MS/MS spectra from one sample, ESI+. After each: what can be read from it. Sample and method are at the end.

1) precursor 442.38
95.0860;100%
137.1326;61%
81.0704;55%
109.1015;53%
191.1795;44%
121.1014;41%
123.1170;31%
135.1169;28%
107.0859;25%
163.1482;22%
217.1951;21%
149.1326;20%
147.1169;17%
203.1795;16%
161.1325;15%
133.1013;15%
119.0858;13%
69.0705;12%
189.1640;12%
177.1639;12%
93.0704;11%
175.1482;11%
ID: Low-mass fragments fit 163.1482 C12H19+, 161.1325 C12H17+, 149.1326 C11H17+, 147.1169 C11H15+, 137.1326 C10H17+, 123.1170 C9H15+, 119.0858 C9H11+, 109.1015 C8H13+, 107.0859 C8H11+, 95.0860 C7H11+, 93.0704 C7H9+, 81.0704 C6H9+, 69.0705 C5H9+. Retention time: 444 s.

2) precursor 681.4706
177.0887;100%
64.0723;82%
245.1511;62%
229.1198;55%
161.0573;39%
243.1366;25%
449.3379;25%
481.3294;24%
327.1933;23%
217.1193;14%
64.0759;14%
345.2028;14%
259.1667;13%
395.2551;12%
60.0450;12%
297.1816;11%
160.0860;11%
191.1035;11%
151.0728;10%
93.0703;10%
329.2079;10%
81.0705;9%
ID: Low-mass fragments fit 93.0703 C7H9+, 81.0705 C6H9+, 60.0450 C2H6NO+. Retention time: 447 s.

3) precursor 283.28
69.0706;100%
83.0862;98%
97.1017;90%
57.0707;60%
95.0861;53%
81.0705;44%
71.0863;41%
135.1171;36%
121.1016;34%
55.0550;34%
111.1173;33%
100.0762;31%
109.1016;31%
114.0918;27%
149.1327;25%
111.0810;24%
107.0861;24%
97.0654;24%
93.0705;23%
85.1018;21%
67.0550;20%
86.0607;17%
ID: Low-mass fragments fit 83.0862 C6H11+, 81.0705 C6H9+, 71.0863 C5H11+, 69.0706 C5H9+, 67.0550 C5H7+. Retention time: 445 s.

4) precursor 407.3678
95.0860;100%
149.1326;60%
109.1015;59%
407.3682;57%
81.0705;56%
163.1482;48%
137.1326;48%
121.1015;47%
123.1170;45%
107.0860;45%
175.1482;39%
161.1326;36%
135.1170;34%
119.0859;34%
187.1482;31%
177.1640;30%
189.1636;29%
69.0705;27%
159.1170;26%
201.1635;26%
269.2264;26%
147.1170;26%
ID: Low-mass fragments fit 163.1482 C12H19+, 161.1326 C12H17+, 159.1170 C12H15+, 149.1326 C11H17+, 147.1170 C11H15+, 137.1326 C10H17+, 123.1170 C9H15+, 119.0859 C9H11+, 109.1015 C8H13+, 107.0860 C8H11+, 95.0860 C7H11+, 81.0705 C6H9+, 69.0705 C5H9+. Retention time: 443 s.

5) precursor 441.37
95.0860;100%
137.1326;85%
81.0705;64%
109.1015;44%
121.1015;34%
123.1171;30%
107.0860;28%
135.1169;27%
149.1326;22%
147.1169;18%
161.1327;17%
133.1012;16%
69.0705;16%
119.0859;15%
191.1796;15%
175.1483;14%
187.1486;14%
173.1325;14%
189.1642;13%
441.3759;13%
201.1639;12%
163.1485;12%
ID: Low-mass fragments fit 173.1325 C13H17+, 163.1485 C12H19+, 161.1327 C12H17+, 149.1326 C11H17+, 147.1169 C11H15+, 137.1326 C10H17+, 123.1171 C9H15+, 119.0859 C9H11+, 109.1015 C8H13+, 107.0860 C8H11+, 95.0860 C7H11+, 81.0705 C6H9+, 69.0705 C5H9+. Retention time: 444 s.

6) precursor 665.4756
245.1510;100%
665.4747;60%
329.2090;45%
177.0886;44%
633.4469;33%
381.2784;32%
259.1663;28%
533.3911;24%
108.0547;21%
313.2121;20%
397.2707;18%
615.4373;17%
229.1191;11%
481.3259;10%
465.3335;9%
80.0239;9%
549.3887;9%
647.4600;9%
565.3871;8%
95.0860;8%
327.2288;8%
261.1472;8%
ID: Low-mass fragments fit 95.0860 C7H11+, 80.0239 C3H2N3+. Retention time: 447 s.

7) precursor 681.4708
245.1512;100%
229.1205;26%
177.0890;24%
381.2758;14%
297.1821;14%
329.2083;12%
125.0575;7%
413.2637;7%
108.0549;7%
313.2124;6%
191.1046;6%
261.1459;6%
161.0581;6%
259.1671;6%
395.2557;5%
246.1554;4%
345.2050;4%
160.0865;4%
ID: Unknown. Retention time: 443 s.

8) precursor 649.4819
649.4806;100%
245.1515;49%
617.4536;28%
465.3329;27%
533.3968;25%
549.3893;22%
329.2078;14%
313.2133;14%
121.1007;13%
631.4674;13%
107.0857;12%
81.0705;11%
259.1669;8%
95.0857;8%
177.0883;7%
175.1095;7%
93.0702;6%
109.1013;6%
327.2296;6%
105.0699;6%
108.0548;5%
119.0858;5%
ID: Low-mass fragments fit 119.0858 C9H11+, 109.1013 C8H13+, 107.0857 C8H11+, 105.0699 C8H9+, 95.0857 C7H11+, 93.0702 C7H9+, 81.0705 C6H9+. Retention time: 445 s.

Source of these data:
Organism: Euphorbiaceae
MS platform: Q-Exactive Plus
Preparation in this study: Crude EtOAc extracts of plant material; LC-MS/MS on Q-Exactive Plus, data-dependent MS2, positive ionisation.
Method: Q-Exactive Plus, ddMS2, positive mode
Material: plant crude extract
Extract: ethyl acetate
Setting: New Caledonia
Title: New Caledonian Euphorbiaceae part2
MassIVE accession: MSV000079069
